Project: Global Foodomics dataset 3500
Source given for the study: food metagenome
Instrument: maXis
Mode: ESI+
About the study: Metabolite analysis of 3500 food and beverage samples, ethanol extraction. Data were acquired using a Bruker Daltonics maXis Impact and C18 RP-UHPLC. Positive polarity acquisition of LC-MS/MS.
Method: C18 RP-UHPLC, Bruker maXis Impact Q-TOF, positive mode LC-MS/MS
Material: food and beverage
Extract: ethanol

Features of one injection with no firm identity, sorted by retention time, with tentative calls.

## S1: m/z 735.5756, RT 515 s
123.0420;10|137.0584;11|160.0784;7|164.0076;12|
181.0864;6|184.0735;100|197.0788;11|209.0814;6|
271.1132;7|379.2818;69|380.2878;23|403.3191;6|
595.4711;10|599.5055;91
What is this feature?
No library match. No formula scored well.

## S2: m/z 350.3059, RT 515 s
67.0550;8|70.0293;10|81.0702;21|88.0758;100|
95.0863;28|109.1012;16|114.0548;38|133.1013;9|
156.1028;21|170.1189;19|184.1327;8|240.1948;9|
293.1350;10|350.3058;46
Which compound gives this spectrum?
Tentatively 1-morpholin-4-yloctadeca-9,12-dien-1-one, CCCCCC=CCC=CCCCCCCCC(=O)N1CCOCC1 or a related isomer (C22H39NO2, [M+H]+). (p = 0.70).
Annotated peaks: 67.0550 = C5H7+; 70.0293 = C3H4NO+; 81.0702 = C6H9+; 88.0758 = C4H10NO+; 95.0863 = C7H11+; 109.1012 = C8H13+; 114.0548 = C5H8NO2+; 133.1013 = C10H13+; 156.1028 = C8H14NO2+; 184.1327 = C10H18NO2+; 350.3058 = C22H40NO2+ precursor
Possible structures for C22H39NO2 [M+H]+ (probability): 70% 1-morpholin-4-yloctadeca-9,12-dien-1-one, CCCCCC=CCC=CCCCCCCCC(=O)N1CCOCC1; 30% none of these

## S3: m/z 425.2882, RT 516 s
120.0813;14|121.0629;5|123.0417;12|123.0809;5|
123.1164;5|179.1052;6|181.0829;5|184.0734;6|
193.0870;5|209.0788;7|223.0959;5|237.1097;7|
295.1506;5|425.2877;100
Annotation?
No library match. No formula scored well. Small ions: 123.1164 C9H15+, 123.0809 C8H11O+, 120.0813 C8H10N+. Possible markers: 120.0813 (phenylalanine immonium).

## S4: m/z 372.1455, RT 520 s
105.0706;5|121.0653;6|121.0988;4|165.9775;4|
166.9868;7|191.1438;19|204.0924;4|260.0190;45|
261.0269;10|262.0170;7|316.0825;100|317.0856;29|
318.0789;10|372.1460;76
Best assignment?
C21H26NOS2+; most likely C21H25NOS2 as [M+H]+. No structure assigned. (p = 0.89).
Annotated peaks: 105.0706 = C8H9+; 121.0653 = C8H9O+; 165.9775 = C7H4NS2+; 191.1438 = C13H19O+; 316.0825 = C17H18NOS2+ (C4H8 lost); 372.1460 = C21H26NOS2+ precursor
Possible structures for C21H25NOS2 [M+H]+ (probability): 19% CC(C)(C)c1cc(Sc2nc3ccccc3s2)cc(C(C)(C)C)c1O (in silico); 4% CC(C)(C)c1cc(Sc2nc3ccccc3s2)c(O)c(C(C)(C)C)c1 (in silico); 77% none of these

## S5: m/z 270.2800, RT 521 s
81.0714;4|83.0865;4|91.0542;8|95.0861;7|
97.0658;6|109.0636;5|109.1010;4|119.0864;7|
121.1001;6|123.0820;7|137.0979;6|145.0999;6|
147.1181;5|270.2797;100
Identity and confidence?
Ion formula probably C17H36NO+. A better scan would help confirm this.

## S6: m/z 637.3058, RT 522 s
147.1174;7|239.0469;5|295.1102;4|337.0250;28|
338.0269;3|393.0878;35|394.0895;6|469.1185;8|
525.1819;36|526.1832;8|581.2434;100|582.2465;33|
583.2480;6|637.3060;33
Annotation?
Ion formula probably C33H51O8P2+. (p = 0.58).
Annotated peaks: 147.1174 = C11H15+; 239.0469 = C11H12O4P+; 337.0250 = C11H15O8P2+; 393.0878 = C15H23O8P2+; 469.1185 = C21H27O8P2+; 525.1819 = C25H35O8P2+; 581.2434 = C29H43O8P2+ (C4H8 lost); 637.3060 = C33H51O8P2+ precursor
Possible structures for C33H50O8P2 [M+H]+ (probability): 47% CC(C)(C)c1ccc(OP2(=O)OCC3(CO2)COP(=O)(Oc2ccc(C(C)(C)C)cc2C(C)(C)C)OC3)c(C(C)(C)C)c1; 53% none of these

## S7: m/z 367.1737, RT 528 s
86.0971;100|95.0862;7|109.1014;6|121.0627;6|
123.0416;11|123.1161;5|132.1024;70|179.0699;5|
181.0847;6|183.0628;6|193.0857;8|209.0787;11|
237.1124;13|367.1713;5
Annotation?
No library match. No formula scored well. Small ions: 132.1024 C6H14NO2+, 109.1014 C8H13+, 95.0862 C7H11+, 86.0971 C5H12N+.

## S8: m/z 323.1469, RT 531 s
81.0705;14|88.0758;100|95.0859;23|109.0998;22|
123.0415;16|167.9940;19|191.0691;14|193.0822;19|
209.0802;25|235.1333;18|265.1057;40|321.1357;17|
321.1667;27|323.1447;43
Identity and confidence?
Ion formula probably C15H24NaO6+. (p = 0.52).
Annotated peaks: 81.0705 = C6H9+; 95.0859 = C7H11+; 191.0691 = C9H12NaO3+; 209.0802 = C11H13O4+; 235.1333 = C14H19O3+ (CH5NaO3 lost); 265.1057 = C12H18NaO5+ (C3H6O lost); 323.1447 = C15H24NaO6+ precursor

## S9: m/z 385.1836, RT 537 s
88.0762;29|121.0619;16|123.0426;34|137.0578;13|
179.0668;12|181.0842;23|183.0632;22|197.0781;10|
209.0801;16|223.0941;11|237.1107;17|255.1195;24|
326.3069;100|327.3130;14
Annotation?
Ion formula probably C17H30NaO8+.

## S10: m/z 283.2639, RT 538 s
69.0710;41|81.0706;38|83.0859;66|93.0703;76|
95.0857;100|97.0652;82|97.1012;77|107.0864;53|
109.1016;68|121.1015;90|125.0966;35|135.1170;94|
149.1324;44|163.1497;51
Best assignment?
C18H35O2+; most likely C18H34O2 as [M+H]+. No structure assigned. (p = 0.84).
Annotated peaks: 81.0706 = C6H9+; 83.0859 = C6H11+; 93.0703 = C7H9+; 95.0857 = C7H11+; 97.0652 = C6H9O+; 97.1012 = C7H13+; 107.0864 = C8H11+; 109.1016 = C8H13+; 121.1015 = C9H13+; 125.0966 = C8H13O+; 135.1170 = C10H15+; 149.1324 = C11H17+

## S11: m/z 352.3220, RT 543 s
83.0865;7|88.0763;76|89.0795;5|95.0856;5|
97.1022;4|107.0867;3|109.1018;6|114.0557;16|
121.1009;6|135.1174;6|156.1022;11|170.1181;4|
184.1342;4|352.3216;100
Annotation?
Tentatively 1-morpholin-4-yloctadec-9-en-1-one, CCCCCCCCC=CCCCCCCCC(=O)N1CCOCC1 or a related isomer (C22H41NO2, [M+H]+). (p = 0.70).
Annotated peaks: 83.0865 = C6H11+; 88.0763 = C4H10NO+; 95.0856 = C7H11+; 97.1022 = C7H13+; 109.1018 = C8H13+; 114.0557 = C5H8NO2+; 121.1009 = C9H13+; 135.1174 = C10H15+; 156.1022 = C8H14NO2+; 170.1181 = C9H16NO2+; 184.1342 = C10H18NO2+; 352.3216 = C22H42NO2+ precursor
Possible structures for C22H41NO2 [M+H]+ (probability): 70% 1-morpholin-4-yloctadec-9-en-1-one, CCCCCCCCC=CCCCCCCCC(=O)N1CCOCC1; 30% none of these

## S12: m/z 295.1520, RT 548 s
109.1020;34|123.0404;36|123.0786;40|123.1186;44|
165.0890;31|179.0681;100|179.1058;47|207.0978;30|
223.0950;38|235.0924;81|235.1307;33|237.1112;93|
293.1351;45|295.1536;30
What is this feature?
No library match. No formula scored well. Losses from the precursor: C2H4O2 to 235.1307. Small ions: 109.1020 C8H13+.

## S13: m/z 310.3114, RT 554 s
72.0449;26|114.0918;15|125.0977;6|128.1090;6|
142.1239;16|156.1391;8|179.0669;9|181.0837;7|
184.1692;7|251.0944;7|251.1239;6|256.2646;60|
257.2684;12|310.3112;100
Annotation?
C20H40NO+; most likely C20H39NO as [M+H]+. No structure assigned. A better scan would help confirm this. (p = 0.71).
Annotated peaks: 72.0449 = C3H6NO+; 114.0918 = C6H12NO+; 156.1391 = C9H18NO+; 184.1692 = C11H22NO+; 256.2646 = C16H34NO+ (C4H6 lost); 310.3112 = C20H40NO+ precursor

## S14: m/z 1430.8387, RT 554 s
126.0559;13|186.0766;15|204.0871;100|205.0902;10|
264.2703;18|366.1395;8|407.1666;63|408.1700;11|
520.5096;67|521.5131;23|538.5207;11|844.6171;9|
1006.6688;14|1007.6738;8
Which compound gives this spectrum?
Tentatively i-Forssman d18:1/16:0, CCCCCCCCCCCCCC=CC(O)C(COC1OC(CO)C(OC2OC(CO)C(O)C(OC3OC(CO)C(O)C(OC4OC(CO)C(O)C(OC5OC(CO)C(O)C(O)C5NC(C)=O)C4NC(C)=O)C3O)C2O)C(O)C1O)NC(=O)CCCCCCCCCCCCCCC or a related isomer (C68H123N3O28, [M+H]+). Likely class: Sphingolipids. (p = 0.53).
Annotated peaks: 126.0559 = C6H8NO2+; 186.0766 = C8H12NO4+; 204.0871 = C8H14NO5+; 366.1395 = C14H24NO10+; 407.1666 = C16H27N2O10+; 1007.6738 = C49H99O20+
Possible structures for C68H123N3O28 [M+H]+ (probability): 19% Forssman d18:1/16:0, CCCCCCCCCCCCCC=CC(O)C(COC1OC(CO)C(OC2OC(CO)C(OC3OC(CO)C(O)C(OC4OC(CO)C(O)C(OC5OC(CO)C(O)C(O)C5NC(C)=O)C4NC(C)=O)C3O)C(O)C2O)C(O)C1O)NC(=O)CCCCCCCCCCCCCCC; 17% i-Forssman d18:1/16:0, CCCCCCCCCCCCCC=CC(O)C(COC1OC(CO)C(OC2OC(CO)C(O)C(OC3OC(CO)C(O)C(OC4OC(CO)C(O)C(OC5OC(CO)C(O)C(O)C5NC(C)=O)C4NC(C)=O)C3O)C2O)C(O)C1O)NC(=O)CCCCCCCCCCCCCCC; 4% CCCCCCCCCCCCCC=CC(O)C(COC1OC(CO)C(OC2OC(CO)C(OC3OC(CO)C(O)C(OC4OC(COC5OC(CO)C(O)C(O)C5NC(C)=O)C(O)C(O)C4NC(C)=O)C3O)C(O)C2O)C(O)C1O)NC(=O)CCCCCCCCCCCCCCC; 60% none of these

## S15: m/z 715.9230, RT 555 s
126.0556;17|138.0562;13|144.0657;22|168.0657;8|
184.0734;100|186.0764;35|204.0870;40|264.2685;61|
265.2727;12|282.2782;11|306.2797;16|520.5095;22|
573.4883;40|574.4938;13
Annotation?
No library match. No formula scored well. Small ions: 168.0657 C8H10NO3+, 144.0657 C6H10NO3+, 126.0556 C6H8NO2+.

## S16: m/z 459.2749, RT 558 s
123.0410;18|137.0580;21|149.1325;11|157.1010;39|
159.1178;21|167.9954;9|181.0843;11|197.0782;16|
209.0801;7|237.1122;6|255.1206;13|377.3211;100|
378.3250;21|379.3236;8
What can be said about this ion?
Ion formula probably C27H39O6+. Much of the strong signal is not assigned to this ion.

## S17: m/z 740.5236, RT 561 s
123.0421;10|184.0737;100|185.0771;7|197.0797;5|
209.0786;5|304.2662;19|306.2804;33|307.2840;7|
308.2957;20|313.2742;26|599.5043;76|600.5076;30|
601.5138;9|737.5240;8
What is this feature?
Ion formula C41H75NO8P+; adduct and structure open. Likely class: Glycerophospholipids. A better scan would help confirm this. (p = 0.97).
Annotated peaks: 184.0737 = C5H15NO4P+; 306.2804 = C20H36NO+; 308.2957 = C20H38NO+; 313.2742 = C19H37O3+; 599.5043 = C39H67O4+

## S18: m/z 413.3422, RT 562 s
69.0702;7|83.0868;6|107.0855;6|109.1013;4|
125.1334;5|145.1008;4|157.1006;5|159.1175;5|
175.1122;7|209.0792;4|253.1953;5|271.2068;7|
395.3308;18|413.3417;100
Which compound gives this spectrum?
C28H45O2+; most likely C28H44O2 as [M+H]+. No structure assigned. Likely class: Steroids and steroid derivatives. (p = 0.86).
Annotated peaks: 69.0702 = C5H9+; 107.0855 = C8H11+; 109.1013 = C8H13+; 125.1334 = C9H17+; 145.1008 = C11H13+; 157.1006 = C12H13+; 159.1175 = C12H15+; 175.1122 = C12H15O+; 253.1953 = C19H25+; 271.2068 = C19H27O+; 395.3308 = C28H43O+ (H2O lost); 413.3417 = C28H45O2+ precursor

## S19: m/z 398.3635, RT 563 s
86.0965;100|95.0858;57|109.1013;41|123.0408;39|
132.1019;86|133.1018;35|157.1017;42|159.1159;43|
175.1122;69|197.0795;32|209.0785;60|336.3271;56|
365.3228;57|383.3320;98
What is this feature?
Ion formula probably C24H48NO3+. (p = 0.80).
Annotated peaks: 86.0965 = C5H12N+; 95.0858 = C7H11+; 109.1013 = C8H13+; 132.1019 = C6H14NO2+; 133.1018 = C10H13+; 157.1017 = C12H13+; 175.1122 = C12H15O+; 336.3271 = C22H42NO+ (C2H6O2 lost)
Possible structures for C24H47NO3 [M+H]+ (probability): 7% 4-methyl-2-(octadecanoylamino)pentanoic acid, CCCCCCCCCCCCCCCCCC(=O)NC(CC(C)C)C(=O)O; 7% 2-(octadecanoylamino)hexanoic acid, CCCCCCCCCCCCCCCCCC(=O)NC(CCCC)C(=O)O; 86% none of these

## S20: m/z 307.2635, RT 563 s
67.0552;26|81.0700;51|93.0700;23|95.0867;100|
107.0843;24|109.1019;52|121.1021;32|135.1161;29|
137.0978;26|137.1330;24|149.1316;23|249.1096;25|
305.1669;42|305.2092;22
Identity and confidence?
Ion formula C20H35O2+; adduct and structure open.

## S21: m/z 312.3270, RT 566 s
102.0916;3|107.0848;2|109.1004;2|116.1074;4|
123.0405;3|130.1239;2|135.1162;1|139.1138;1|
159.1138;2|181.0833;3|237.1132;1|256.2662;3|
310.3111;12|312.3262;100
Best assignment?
Ion formula probably C20H42NO+.

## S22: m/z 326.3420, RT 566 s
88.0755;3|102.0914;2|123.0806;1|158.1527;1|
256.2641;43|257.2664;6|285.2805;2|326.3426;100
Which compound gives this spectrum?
C21H44NO+; most likely C21H43NO as [M+H]+. No structure assigned. A better scan would help confirm this. (p = 0.90).
Annotated peaks: 88.0755 = C4H10NO+; 102.0914 = C5H12NO+; 256.2641 = C16H34NO+ (C5H10 lost); 326.3426 = C21H44NO+ precursor
Possible structures for C21H43NO [M+H]+ (probability): 7% amylamine-C16:0, CCCCCCCCCCCCCCCC(=O)NCCCCC; 3% CCCCCCCCCCCCCCCC(=O)NCC(C)CC (in silico); 90% none of these

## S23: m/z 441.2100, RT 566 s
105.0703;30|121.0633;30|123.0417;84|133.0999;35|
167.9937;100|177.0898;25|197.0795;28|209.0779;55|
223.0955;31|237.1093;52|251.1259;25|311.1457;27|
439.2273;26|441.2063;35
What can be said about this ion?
C20H34NaO9+; most likely C20H34O9 as [M+Na]+. No structure assigned. A better scan would help confirm this. (p = 0.81).
Annotated peaks: 105.0703 = C8H9+; 121.0633 = C6H10NaO+; 177.0898 = C9H14NaO2+; 197.0795 = C8H14NaO4+; 209.0779 = C9H14NaO4+; 237.1093 = C11H18NaO4+; 251.1259 = C12H20NaO4+; 311.1457 = C14H24NaO6+; 441.2063 = C20H34NaO9+ precursor

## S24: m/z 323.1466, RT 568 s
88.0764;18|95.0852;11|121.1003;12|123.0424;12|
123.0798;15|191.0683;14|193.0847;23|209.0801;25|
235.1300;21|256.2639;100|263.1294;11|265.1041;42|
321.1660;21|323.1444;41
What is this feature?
Ion formula probably C15H24NaO6+. This spectrum alone may not be enough to confirm it.

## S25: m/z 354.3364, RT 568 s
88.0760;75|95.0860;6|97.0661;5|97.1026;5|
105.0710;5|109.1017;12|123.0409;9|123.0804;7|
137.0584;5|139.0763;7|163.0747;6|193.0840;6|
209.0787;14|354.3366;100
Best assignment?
C22H44NO2+; most likely C22H43NO2 as [M+H]+. No structure assigned. (p = 0.79).
Annotated peaks: 88.0760 = C4H10NO+; 95.0860 = C7H11+; 109.1017 = C8H13+; 123.0804 = C8H11O+; 139.0763 = C8H11O2+; 354.3366 = C22H44NO2+ precursor

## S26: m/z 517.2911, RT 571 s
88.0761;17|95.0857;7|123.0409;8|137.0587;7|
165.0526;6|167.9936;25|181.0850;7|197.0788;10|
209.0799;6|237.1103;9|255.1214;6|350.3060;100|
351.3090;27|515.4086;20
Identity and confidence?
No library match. No formula scored well. Small ions: 95.0857 C7H11+, 88.0761 C4H10NO+.

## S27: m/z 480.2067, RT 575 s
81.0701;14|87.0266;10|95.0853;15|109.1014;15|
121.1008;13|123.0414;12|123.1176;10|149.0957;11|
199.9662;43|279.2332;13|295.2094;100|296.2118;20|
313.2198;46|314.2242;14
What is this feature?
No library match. No formula scored well. Small ions: 123.1176 C9H15+, 121.1008 C9H13+, 109.1014 C8H13+, 95.0853 C7H11+, 81.0701 C6H9+.

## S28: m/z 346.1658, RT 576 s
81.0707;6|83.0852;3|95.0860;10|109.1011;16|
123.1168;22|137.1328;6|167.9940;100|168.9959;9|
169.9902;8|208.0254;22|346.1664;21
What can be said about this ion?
Ion formula probably C19H24NO5+. This spectrum alone may not be enough to confirm it. (p = 0.75).
Annotated peaks: 81.0707 = C6H9+; 95.0860 = C7H11+; 109.1011 = C8H13+; 123.1168 = C9H15+; 137.1328 = C10H17+; 346.1664 = C19H24NO5+ precursor

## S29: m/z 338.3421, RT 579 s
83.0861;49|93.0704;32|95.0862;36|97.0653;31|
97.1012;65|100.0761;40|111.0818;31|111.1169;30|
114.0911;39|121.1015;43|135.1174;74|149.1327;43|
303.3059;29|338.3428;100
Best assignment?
C22H44NO+; most likely C22H43NO as [M+H]+. No structure assigned. Likely class: Fatty Acyls. (p = 0.95).
Annotated peaks: 83.0861 = C6H11+; 93.0704 = C7H9+; 95.0862 = C7H11+; 97.0653 = C6H9O+; 97.1012 = C7H13+; 100.0761 = C5H10NO+; 111.1169 = C8H15+; 114.0911 = C6H12NO+; 121.1015 = C9H13+; 135.1174 = C10H15+; 149.1327 = C11H17+; 303.3059 = C22H39+ (H2O + NH3 lost); 338.3428 = C22H44NO+ precursor
